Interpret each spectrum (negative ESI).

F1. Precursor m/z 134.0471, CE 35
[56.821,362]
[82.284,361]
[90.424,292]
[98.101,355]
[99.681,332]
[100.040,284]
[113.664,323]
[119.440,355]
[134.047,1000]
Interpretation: The ion is C5H4N5-. This scan alone may not settle the call. Some main peaks are unassigned, so the spectrum may be mixed. Retention 17.4 min.

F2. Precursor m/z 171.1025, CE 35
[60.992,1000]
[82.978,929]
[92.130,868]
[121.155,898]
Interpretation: Ion formula probably C9H15O3-. Some main peaks are unassigned, so the spectrum may be mixed. Retention 17.4 min.

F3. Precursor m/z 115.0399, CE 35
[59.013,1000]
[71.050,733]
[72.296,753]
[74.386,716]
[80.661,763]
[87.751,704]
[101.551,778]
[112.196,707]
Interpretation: Ion C5H7O3-, likely [M-H]- of C5H8O3; structure open. Some main peaks are unassigned, so the spectrum may be mixed. Retention 17.4 min.

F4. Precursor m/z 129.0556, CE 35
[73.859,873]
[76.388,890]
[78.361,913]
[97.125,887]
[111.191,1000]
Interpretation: Ion formula probably C6H9O3-. This scan alone may not settle the call. Some main peaks are unassigned, so the spectrum may be mixed. Retention 17.5 min.

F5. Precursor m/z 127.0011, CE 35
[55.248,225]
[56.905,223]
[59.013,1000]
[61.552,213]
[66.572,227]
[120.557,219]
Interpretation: Ion formula probably C3H4NaO4-. Another ion of the same compound would help confirm this. Some main peaks are unassigned, so the spectrum may be mixed. Retention 17.5 min.

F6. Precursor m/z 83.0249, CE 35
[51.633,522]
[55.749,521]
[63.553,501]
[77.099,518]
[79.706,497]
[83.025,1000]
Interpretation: Ion formula probably C3H3N2O-. This scan alone may not settle the call. Some main peaks are unassigned, so the spectrum may be mixed. Retention 17.5 min.

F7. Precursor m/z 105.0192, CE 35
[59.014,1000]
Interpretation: The ion is C3H5O4-. This scan alone may not settle the call. (p = 0.98). Retention 17.5 min.
Peak assignments: m/z 59.014 C2H3O2-

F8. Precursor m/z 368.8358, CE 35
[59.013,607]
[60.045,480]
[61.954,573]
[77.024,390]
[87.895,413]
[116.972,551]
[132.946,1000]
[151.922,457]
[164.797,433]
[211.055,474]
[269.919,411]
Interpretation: Likely inorganic or metal-containing ion. (p = 0.65). Retention 17.5 min.

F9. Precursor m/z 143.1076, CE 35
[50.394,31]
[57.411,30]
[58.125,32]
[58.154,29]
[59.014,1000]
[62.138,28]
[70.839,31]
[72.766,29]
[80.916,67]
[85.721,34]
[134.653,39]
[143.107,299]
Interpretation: Ion C8H15O2-, likely [M-H]- of C8H16O2; structure open. (p = 0.85). Retention 17.5 min.
Ranked candidates for C8H16O2 [M-H]-: octanoate, CCCCCCCC(=O)O, p=0.27; Hexyl acetate, CCCCCCOC(C)=O, p=0.06; none of these, p=0.67
Peak assignments: m/z 143.107 C8H15O2- precursor; m/z 59.014 C2H3O2-

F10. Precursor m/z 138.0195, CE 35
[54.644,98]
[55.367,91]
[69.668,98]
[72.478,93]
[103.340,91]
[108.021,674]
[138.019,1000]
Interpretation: The ion is C6H4NO3-. This scan alone may not settle the call. Retention 17.5 min.

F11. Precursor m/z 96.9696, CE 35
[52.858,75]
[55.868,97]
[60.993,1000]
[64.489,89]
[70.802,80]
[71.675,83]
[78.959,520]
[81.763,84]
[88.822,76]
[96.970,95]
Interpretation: Ion CH2ClO3-, likely [M-H]- of CH3ClO3; structure open. This scan alone may not settle the call. (p = 0.78). Retention 17.5 min.
Ranked candidates: chloromethanetriol, OC(O)(O)Cl as [M-H]-, p=0.28; Carbonic acid, O=C(O)O as [M+Cl]-, p=0.09; none of these, p=0.63
Peak assignments: m/z 96.970 CH2ClO3- precursor; m/z 78.959 CClO2-; m/z 60.993 CHO3-

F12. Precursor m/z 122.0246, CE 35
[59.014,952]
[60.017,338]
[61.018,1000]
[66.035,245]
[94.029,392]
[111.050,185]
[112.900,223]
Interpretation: Ion formula probably C6H4NO2-. Retention 17.5 min.

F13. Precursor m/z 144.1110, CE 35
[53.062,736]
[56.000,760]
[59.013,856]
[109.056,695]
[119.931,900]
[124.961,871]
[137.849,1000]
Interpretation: Ion formula probably C8H15O2-. The selected precursor is its M+1 isotope peak. Retention 17.5 min.

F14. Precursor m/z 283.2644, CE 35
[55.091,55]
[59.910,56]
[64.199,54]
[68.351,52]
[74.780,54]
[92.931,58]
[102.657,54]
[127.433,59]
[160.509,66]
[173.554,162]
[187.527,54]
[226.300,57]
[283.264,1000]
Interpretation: The ion is C18H35O2-. This scan alone may not settle the call. Retention 17.5 min.

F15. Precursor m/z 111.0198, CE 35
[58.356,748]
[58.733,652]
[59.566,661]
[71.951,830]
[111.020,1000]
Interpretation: Ion formula probably C4H3N2O2-. This scan alone may not settle the call. Some main peaks are unassigned, so the spectrum may be mixed. Retention 17.5 min.

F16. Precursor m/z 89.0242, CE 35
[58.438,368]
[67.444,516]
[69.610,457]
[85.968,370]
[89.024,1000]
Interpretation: Ion formula probably C3H5O3-. Possibly formed in the source. Some main peaks are unassigned, so the spectrum may be mixed. Retention 17.5 min.

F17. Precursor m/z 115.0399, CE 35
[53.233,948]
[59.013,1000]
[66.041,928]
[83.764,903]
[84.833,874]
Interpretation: The ion is C5H7O3-. This scan alone may not settle the call. Some main peaks are unassigned, so the spectrum may be mixed. Retention 17.5 min.

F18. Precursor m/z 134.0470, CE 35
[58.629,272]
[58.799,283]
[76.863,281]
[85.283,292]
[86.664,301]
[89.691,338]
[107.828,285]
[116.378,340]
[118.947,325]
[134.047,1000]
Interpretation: The ion is C5H4N5-. This scan alone may not settle the call. Some main peaks are unassigned, so the spectrum may be mixed. Retention 17.5 min.

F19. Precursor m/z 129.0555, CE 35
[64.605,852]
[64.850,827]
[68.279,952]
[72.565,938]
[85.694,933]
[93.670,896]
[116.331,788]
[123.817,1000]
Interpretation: The ion is C6H9O3-. This scan alone may not settle the call. Some main peaks are unassigned, so the spectrum may be mixed. Retention 17.5 min.

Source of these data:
Organism: Vibrio cholerae
Mass spectrometer: Thermo Fusion Orbitrap
Material: bacterial cells
Strain: N16961 background
Method: hilic neg
Dataset: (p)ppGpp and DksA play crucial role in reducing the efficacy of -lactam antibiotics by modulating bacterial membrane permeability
